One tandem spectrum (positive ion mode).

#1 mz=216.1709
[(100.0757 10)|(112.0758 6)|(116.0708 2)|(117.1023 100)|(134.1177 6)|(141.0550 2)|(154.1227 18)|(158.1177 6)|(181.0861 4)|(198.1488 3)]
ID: Ion formula probably C10H22N3O2+. (p = 0.59). Observed at 1.6 min.
Fragment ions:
- 158.1177: C8H16NO2+ (loss of C2H6N2)
- 154.1227: C9H16NO+ (loss of CH6N2O)
- 134.1177: C6H16NO2+ (loss of C4H6N2)
- 117.1023: C5H13N2O+ (loss of C5H9NO)
- 112.0758: C6H10NO+
- 100.0757: C5H10NO+

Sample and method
Source given for the study: environmental samples
Instrument: Q Exactive
Preparation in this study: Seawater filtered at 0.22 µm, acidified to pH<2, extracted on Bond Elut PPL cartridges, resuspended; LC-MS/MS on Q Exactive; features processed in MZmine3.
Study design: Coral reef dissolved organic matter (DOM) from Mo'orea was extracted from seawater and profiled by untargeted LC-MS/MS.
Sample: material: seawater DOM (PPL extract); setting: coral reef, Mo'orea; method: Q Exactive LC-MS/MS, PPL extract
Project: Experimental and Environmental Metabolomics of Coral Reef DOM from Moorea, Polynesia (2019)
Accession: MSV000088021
